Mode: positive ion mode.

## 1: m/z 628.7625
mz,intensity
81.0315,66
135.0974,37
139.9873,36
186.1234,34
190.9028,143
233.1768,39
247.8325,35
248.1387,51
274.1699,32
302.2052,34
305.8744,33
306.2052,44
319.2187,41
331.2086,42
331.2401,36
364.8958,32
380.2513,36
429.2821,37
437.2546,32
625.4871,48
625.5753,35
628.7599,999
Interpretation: Likely inorganic or metal-containing ion. A better scan would help confirm this. Estimated probability 0.78. It comes off at 569 s.

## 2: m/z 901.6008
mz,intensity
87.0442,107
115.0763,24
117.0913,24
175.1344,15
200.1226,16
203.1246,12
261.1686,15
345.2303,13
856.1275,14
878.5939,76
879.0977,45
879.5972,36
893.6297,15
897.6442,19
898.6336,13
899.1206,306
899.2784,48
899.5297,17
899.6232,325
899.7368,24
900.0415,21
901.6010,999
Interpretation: By mass alone: 117.0913 C6H13O2+, 87.0442 C4H7O2+. Formula: undetermined. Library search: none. It comes off at 570 s.

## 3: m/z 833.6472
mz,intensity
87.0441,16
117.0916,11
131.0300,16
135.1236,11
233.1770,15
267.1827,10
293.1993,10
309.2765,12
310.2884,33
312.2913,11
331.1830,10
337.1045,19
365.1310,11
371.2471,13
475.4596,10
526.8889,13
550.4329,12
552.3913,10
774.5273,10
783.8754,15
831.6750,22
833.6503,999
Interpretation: By mass alone: 117.0916 C6H13O2+, 87.0441 C4H7O2+. Formula: undetermined. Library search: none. It comes off at 571 s.

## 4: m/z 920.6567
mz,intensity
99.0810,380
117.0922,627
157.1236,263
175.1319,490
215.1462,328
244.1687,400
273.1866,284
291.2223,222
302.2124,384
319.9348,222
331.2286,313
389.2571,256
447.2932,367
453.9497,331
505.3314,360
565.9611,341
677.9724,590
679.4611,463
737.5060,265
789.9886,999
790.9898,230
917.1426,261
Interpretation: By mass alone: 99.0810 C6H11O+. Formula: undetermined. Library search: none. It comes off at 574 s.

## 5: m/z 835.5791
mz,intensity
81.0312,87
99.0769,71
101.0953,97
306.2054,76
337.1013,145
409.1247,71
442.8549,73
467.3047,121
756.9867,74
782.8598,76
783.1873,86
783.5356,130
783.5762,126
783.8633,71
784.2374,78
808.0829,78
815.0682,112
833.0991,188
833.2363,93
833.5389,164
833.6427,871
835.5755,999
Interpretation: Formula: undetermined. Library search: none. It comes off at 577 s.

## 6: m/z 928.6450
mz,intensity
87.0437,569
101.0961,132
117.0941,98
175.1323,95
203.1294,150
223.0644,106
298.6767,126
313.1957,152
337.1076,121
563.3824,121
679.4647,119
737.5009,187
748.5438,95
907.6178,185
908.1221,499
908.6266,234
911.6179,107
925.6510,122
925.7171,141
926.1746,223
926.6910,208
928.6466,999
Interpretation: Neutral losses: NH3 to 911.6179. By mass alone: 101.0961 C6H13O+, 87.0437 C4H7O2+. Formula: undetermined. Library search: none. It comes off at 578 s.

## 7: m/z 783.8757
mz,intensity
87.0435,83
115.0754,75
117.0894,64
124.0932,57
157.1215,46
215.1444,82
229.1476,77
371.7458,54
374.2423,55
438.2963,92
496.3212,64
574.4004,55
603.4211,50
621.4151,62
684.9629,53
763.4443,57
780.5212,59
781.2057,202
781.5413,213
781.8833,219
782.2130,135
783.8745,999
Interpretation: By mass alone: 115.0754 C6H11O2+, 87.0435 C4H7O2+. Formula: undetermined. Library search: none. It comes off at 578 s.

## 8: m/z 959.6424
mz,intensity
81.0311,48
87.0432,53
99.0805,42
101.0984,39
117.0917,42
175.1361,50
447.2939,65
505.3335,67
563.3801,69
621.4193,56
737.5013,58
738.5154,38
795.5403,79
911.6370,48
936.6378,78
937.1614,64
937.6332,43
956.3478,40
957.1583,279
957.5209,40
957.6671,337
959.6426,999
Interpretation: Neutral losses: CH4S to 911.6370. By mass alone: 117.0917 C6H13O2+, 99.0805 C6H11O+. Formula: undetermined. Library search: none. It comes off at 588 s.

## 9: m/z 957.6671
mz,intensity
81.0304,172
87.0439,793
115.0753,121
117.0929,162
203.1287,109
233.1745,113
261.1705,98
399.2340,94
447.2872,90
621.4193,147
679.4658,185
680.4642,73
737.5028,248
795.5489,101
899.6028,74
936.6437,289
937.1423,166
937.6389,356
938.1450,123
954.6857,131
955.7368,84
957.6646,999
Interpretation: By mass alone: 115.0753 C6H11O2+, 87.0439 C4H7O2+. Formula: undetermined. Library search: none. It comes off at 590 s.

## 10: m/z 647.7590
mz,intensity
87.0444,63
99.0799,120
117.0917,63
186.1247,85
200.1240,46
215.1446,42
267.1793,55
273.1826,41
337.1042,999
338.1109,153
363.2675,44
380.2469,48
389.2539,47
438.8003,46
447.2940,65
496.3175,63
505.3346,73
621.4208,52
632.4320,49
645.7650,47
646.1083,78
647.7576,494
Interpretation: By mass alone: 117.0917 C6H13O2+, 87.0444 C4H7O2+. Formula: undetermined. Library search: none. It comes off at 592 s.

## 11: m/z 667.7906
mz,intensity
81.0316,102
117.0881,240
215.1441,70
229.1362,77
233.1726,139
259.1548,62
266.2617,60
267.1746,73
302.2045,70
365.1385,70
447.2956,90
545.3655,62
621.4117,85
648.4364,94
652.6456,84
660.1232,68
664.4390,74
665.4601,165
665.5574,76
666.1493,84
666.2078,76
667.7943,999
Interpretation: Likely inorganic or metal-containing ion. A better scan would help confirm this. Estimated probability 0.76. It comes off at 593 s.

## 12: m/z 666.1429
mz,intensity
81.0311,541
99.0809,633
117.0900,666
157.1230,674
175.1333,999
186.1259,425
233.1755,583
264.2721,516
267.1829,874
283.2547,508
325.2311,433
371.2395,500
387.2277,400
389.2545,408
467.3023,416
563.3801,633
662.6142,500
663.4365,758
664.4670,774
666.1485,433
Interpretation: Likely inorganic or metal-containing ion. A better scan would help confirm this. Estimated probability 0.78. It comes off at 595 s.

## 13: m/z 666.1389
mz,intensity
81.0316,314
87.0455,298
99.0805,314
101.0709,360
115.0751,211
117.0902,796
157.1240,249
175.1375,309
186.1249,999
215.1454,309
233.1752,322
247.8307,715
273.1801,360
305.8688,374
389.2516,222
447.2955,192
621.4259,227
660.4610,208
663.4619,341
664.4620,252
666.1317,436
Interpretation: Likely inorganic or metal-containing ion. A better scan would help confirm this. Estimated probability 0.73. It comes off at 596 s.

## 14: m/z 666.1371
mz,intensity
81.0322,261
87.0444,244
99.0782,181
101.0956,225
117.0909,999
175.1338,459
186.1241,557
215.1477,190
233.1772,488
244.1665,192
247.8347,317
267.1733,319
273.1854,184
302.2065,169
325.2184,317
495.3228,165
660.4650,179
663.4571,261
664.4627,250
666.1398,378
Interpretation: Likely inorganic or metal-containing ion. A better scan would help confirm this. Estimated probability 0.73. It comes off at 597 s.

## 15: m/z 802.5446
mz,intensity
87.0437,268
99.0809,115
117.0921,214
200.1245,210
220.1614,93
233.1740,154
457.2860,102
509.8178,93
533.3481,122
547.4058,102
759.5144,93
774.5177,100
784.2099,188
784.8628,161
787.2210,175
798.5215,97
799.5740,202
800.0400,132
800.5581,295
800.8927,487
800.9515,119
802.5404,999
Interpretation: By mass alone: 99.0809 C6H11O+, 87.0437 C4H7O2+. Formula: undetermined. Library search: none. It comes off at 600 s.

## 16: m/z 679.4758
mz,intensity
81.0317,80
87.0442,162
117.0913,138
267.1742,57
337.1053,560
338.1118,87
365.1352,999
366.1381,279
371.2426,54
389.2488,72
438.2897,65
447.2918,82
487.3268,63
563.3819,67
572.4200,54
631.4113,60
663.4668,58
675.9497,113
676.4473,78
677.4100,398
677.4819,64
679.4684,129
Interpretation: By mass alone: 117.0913 C6H13O2+, 87.0442 C4H7O2+. Formula: undetermined. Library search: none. It comes off at 614 s.

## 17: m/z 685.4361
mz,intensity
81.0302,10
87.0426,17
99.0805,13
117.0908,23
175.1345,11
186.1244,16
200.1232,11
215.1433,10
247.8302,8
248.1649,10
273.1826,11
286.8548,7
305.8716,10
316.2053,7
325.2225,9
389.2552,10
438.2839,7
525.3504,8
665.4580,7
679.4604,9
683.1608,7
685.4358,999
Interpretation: Tentative composition C42H63NaO4P+. Another ion of the same compound would help confirm this. It comes off at 615 s.

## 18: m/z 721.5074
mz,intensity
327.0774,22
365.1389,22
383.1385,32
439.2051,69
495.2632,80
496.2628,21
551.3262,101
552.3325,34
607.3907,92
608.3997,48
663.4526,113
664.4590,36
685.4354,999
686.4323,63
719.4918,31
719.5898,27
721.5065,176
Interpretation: Tentative composition C44H70N2O4P+. Another ion of the same compound would help confirm this. Much of the strong signal is not assigned to this ion. It comes off at 615 s.

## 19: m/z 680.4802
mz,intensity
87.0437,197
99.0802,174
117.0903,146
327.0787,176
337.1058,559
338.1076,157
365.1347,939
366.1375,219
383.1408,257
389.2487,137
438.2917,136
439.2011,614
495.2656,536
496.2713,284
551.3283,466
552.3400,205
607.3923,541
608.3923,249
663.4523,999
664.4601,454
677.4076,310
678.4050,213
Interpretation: [M+NH4]+ of C42H63O4P, probably Tris(2,4-di-tert-butylphenyl)phosphate, CC(C)(C)c1ccc(OP(=O)(Oc2ccc(C(C)(C)C)cc2C(C)(C)C)Oc2ccc(C(C)(C)C)cc2C(C)(C)C)c(C(C)(C)C)c1. It comes off at 616 s.

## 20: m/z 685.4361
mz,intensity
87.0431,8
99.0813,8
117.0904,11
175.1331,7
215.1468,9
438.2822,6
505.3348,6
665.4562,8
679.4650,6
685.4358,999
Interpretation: Tentative composition C42H63NaO4P+. Another ion of the same compound would help confirm this. It comes off at 616 s.

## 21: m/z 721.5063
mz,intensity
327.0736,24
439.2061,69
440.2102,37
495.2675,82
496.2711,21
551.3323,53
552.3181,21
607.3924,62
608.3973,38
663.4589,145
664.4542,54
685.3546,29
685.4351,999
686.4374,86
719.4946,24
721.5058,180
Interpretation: Tentative composition C44H70N2O4P+. Another ion of the same compound would help confirm this. Much of the strong signal is not assigned to this ion. It comes off at 616 s.

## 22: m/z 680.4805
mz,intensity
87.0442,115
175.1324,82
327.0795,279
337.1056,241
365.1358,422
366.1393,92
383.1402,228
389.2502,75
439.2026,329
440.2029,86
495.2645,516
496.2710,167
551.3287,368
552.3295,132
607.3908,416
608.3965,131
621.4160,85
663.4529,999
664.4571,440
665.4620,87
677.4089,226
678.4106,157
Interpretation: [M+NH4]+ of C42H63O4P, probably Tris(2,4-di-tert-butylphenyl)phosphate, CC(C)(C)c1ccc(OP(=O)(Oc2ccc(C(C)(C)C)cc2C(C)(C)C)Oc2ccc(C(C)(C)C)cc2C(C)(C)C)c(C(C)(C)C)c1. Likely class: Organic phosphoric acids and derivatives. Estimated probability 0.78. It comes off at 616 s.
Structure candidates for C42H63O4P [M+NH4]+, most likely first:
- Tris(2,4-di-tert-butylphenyl)phosphate, CC(C)(C)c1ccc(OP(=O)(Oc2ccc(C(C)(C)C)cc2C(C)(C)C)Oc2ccc(C(C)(C)C)cc2C(C)(C)C)c(C(C)(C)C)c1: 0.78
- none of these: 0.22
Peak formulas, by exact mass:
- 383.1402 = C22H24O4P+
- 439.2026 = C26H32O4P+
- 495.2645 = C30H40O4P+
- 551.3287 = C34H48O4P+
- 607.3908 = C38H56O4P+ (loss of C4H11N)
- 663.4529 = C42H64O4P+ (loss of NH3)

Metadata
Source: Homo sapiens
Instrument: maXis
Material: feces
Title: Danone fermentation study
Keywords: fecal, fermentation, fermented foods
